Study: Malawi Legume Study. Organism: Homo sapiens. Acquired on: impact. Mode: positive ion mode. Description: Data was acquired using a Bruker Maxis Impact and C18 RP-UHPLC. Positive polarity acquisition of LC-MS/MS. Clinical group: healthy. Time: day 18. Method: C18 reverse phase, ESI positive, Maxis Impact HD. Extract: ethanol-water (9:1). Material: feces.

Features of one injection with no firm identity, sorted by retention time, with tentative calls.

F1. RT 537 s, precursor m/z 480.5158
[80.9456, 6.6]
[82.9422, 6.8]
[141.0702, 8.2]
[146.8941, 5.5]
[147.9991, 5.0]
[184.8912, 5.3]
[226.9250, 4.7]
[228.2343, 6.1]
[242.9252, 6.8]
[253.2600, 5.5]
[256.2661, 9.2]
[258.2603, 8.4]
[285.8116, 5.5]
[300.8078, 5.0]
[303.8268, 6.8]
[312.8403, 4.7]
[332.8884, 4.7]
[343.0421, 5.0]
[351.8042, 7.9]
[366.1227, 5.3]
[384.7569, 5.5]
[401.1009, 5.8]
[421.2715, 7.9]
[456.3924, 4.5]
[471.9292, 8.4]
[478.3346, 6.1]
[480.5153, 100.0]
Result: Tentative composition C32H66NO+. A better scan would help confirm this.

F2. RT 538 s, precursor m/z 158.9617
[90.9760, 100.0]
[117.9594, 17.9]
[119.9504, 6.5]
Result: Likely inorganic or metal-containing ion. Estimated probability 0.80.

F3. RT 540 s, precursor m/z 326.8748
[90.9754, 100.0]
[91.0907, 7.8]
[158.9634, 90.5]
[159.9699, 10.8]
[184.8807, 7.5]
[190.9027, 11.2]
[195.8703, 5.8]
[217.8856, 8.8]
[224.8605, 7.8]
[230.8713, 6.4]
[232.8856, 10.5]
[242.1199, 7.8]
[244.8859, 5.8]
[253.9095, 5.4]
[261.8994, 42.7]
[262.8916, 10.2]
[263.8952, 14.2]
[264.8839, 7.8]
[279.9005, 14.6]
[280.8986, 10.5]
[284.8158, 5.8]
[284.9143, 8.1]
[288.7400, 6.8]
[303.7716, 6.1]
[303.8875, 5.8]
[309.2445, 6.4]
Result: Likely inorganic or metal-containing ion. Estimated probability 0.80.

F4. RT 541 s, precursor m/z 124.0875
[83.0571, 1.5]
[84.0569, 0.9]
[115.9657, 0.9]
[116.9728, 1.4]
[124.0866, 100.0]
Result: Tentative composition C6H10N3+.

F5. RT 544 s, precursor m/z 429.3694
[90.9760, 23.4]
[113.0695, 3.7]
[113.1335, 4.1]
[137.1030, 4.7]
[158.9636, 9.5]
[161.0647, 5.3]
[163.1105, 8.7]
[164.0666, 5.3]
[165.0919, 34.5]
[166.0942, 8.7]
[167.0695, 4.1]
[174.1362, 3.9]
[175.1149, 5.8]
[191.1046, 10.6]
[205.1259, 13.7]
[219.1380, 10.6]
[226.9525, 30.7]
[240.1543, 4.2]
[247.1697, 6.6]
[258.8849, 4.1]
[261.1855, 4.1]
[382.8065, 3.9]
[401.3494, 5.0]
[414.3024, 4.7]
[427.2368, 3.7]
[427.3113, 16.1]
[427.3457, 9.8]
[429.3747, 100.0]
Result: The ion is C29H49O2+. A better scan would help confirm this.

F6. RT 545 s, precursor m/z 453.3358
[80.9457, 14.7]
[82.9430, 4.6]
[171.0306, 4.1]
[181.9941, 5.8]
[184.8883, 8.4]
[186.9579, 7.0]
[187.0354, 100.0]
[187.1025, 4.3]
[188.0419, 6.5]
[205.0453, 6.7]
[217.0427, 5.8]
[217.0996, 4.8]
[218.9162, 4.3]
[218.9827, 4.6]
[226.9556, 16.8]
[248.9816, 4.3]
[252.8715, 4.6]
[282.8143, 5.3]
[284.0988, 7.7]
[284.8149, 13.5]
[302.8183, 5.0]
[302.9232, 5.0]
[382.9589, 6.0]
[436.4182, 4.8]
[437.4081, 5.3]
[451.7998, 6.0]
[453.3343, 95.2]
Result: Tentative composition C30H45O3+. A better scan would help confirm this. Much of the strong signal is not assigned to this ion.

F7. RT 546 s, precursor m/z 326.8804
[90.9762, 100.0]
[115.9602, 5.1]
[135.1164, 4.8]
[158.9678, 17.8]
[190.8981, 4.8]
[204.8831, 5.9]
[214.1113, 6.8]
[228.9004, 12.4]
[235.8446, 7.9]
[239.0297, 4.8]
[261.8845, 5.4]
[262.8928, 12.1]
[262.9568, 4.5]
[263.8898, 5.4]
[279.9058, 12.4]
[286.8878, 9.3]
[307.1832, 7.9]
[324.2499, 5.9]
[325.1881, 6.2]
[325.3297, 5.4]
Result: Likely inorganic or metal-containing ion. A better scan would help confirm this. Estimated probability 0.58.

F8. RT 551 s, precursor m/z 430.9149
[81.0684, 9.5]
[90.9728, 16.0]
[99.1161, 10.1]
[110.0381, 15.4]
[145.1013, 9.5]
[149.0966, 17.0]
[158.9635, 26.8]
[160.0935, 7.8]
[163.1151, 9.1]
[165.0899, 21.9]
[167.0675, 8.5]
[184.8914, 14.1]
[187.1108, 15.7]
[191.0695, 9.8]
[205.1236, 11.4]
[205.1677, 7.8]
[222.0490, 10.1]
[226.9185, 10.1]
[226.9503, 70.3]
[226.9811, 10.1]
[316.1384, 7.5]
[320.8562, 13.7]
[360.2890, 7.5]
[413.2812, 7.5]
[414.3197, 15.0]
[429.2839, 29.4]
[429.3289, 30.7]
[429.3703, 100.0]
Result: Likely inorganic or metal-containing ion. A better scan would help confirm this. Estimated probability 0.54.

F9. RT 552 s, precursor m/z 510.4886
[90.9800, 6.6]
[142.0364, 11.0]
[160.1180, 6.0]
[175.9511, 8.1]
[184.8869, 7.1]
[208.8719, 6.6]
[219.2155, 7.1]
[226.9493, 8.4]
[236.2383, 100.0] (C16H30N+)
[237.2393, 17.3]
[239.9132, 6.3]
[240.8517, 6.0]
[254.2489, 16.0] (C16H32NO+)
[264.2673, 60.6] (C18H34N+)
[265.2471, 7.9]
[282.2720, 10.0]
[316.7998, 8.4]
[339.2874, 6.3] (C21H39O3+)
[343.8651, 6.8]
[361.2223, 10.2]
[369.3517, 6.8]
[463.4857, 7.3]
[469.0307, 7.6]
[471.0066, 6.3]
[474.4688, 14.4] (C32H60NO+ (loss of 2 H2O))
[489.9938, 6.3]
[492.4752, 99.5] (C32H62NO2+ (loss of H2O))
[493.4784, 40.4]
Result: C32H64NO3+; most likely C32H63NO3 as [M+H]+. No structure assigned. Class: Sphingolipids. Estimated probability 0.99.

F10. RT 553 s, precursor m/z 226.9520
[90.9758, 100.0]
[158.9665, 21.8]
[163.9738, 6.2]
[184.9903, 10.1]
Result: Likely inorganic or metal-containing ion. Estimated probability 0.80.

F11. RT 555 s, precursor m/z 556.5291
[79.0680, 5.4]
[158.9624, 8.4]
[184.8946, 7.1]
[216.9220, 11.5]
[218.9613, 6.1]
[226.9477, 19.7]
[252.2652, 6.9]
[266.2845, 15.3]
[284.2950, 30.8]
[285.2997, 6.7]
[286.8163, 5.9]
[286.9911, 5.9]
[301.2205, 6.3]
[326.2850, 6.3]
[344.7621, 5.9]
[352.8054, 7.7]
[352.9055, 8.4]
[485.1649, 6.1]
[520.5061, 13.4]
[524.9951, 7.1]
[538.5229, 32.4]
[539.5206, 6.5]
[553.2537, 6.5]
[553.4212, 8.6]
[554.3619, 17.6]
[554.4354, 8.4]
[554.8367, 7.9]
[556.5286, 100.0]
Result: The ion is C34H70NO4+.

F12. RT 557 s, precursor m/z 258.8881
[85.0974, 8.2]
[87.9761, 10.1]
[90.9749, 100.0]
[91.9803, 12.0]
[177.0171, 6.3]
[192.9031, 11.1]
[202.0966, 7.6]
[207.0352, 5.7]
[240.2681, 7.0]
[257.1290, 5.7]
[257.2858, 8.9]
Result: Likely salt cluster ion: CH5O4Cl2Na3K+. A better scan would help confirm this. Estimated probability 0.93.

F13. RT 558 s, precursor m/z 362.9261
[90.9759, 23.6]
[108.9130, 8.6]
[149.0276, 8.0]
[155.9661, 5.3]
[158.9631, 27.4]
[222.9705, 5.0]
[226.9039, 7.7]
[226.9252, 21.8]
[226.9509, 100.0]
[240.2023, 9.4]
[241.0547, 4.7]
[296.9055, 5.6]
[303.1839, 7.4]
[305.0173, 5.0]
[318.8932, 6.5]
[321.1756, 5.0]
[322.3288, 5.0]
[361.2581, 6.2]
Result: Likely inorganic or metal-containing ion. Estimated probability 0.80.

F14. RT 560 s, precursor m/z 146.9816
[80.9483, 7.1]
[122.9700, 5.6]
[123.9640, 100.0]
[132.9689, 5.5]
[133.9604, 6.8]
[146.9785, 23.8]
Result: Likely inorganic or metal-containing ion. Estimated probability 0.80.

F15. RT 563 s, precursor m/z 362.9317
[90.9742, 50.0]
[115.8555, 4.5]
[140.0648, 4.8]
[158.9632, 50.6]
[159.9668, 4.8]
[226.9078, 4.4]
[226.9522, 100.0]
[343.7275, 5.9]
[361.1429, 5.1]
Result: Likely salt cluster ion: C2H9O10SNa6+. Estimated probability 0.97.
